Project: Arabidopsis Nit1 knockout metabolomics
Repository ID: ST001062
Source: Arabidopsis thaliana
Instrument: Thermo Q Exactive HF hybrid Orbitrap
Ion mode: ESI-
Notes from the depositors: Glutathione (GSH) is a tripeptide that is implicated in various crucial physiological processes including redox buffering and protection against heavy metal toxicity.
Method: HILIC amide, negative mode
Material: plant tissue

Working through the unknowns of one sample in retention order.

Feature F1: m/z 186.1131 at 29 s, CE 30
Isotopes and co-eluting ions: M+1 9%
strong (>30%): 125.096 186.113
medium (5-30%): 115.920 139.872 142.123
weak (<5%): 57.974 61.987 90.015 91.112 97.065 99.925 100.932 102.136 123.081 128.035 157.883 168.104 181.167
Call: [M-H]- of C9H17NO3; a weak lead is 9-amino-9-oxononanoic acid, NC(=O)CCCCCCCC(=O)O or something close to it.
Candidates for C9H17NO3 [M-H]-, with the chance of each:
- 9-amino-9-oxononanoic acid, NC(=O)CCCCCCCC(=O)O 36%
- 8-amino-2-methyl-8-oxooctanoic acid, CC(CCCCCC(N)=O)C(=O)O 4%
- not listed 60%
Peaks:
- 186.113 C9H16NO3- (precursor)
- 142.123 C8H16NO- loss of CO2
- 125.096 C8H13O- loss of CH3NO2
- 97.065 C6H9O- loss of C3H7NO2

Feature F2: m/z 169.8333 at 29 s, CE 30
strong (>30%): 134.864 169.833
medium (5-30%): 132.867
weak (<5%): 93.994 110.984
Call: Reads as inorganic or metal-containing ion. A better scan would help confirm this.

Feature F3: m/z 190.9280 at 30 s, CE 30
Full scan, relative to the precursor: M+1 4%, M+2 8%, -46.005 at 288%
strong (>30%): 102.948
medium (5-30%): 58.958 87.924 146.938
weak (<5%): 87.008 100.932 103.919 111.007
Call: Reads as inorganic or metal-containing ion.

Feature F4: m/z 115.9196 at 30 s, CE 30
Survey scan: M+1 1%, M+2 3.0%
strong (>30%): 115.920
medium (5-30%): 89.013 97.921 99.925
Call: Reads as inorganic or metal-containing ion. A better scan would help confirm this.

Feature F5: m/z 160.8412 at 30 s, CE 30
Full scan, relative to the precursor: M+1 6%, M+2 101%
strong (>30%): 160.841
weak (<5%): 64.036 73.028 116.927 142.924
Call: Reads as inorganic or metal-containing ion.

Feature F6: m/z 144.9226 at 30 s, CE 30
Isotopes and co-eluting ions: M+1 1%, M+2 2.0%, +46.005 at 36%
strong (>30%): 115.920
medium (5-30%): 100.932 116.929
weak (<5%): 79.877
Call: Reads as inorganic or metal-containing ion.

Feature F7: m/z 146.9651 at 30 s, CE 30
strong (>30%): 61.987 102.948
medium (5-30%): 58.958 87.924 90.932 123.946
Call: Reads as inorganic or metal-containing ion. The spectrum may be mixed.

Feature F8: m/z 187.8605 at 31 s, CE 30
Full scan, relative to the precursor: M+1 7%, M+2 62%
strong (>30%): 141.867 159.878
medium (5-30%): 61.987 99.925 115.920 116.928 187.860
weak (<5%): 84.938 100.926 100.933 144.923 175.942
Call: Reads as inorganic or metal-containing ion.

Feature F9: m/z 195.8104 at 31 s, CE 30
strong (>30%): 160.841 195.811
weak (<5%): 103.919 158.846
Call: Reads as inorganic or metal-containing ion. A better scan would help confirm this.

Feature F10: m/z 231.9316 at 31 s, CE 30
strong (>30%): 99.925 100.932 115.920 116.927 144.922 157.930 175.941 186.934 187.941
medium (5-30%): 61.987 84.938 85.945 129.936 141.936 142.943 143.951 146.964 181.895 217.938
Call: Reads as inorganic or metal-containing ion.

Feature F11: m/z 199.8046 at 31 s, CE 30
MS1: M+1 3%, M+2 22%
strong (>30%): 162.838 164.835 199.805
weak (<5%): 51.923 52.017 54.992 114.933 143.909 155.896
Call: Reads as inorganic or metal-containing ion. A better scan would help confirm this.

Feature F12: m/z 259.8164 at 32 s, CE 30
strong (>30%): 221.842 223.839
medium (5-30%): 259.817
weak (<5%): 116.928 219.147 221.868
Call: Reads as inorganic or metal-containing ion. A better scan would help confirm this.

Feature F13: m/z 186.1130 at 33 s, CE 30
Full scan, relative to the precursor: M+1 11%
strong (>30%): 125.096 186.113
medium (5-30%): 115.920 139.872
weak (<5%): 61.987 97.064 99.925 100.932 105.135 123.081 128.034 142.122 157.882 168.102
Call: Tentatively 9-amino-9-oxononanoic acid, NC(=O)CCCCCCCC(=O)O (C9H17NO3, [M-H]-).
Candidates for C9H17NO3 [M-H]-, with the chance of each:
- 9-amino-9-oxononanoic acid, NC(=O)CCCCCCCC(=O)O 58%
- 3-(2-amino-2-oxoethyl)-5-methylhexanoic acid, CC(C)CC(CC(N)=O)CC(=O)O 4%
- not listed 38%
Peaks:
- 186.113 C9H16NO3- (precursor)
- 125.096 C8H13O- loss of CH3NO2

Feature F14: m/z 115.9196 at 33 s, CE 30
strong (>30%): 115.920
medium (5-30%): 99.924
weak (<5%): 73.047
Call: Reads as inorganic or metal-containing ion. A better scan would help confirm this.

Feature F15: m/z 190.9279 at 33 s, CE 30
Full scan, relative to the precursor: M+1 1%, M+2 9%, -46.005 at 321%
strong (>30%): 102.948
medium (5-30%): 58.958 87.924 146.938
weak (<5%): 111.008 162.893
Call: Reads as inorganic or metal-containing ion.

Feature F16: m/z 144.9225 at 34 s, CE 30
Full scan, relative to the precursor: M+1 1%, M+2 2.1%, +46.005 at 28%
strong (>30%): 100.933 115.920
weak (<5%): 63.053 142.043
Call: Reads as inorganic or metal-containing ion. A better scan would help confirm this.

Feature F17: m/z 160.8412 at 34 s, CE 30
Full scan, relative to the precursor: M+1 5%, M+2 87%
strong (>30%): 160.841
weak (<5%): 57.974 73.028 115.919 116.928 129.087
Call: Reads as inorganic or metal-containing ion. A better scan would help confirm this.

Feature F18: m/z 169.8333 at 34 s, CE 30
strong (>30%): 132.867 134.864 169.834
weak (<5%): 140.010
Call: Reads as inorganic or metal-containing ion. A better scan would help confirm this.

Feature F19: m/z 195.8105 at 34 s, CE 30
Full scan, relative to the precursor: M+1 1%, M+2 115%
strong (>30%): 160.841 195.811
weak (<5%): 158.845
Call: Reads as inorganic or metal-containing ion.
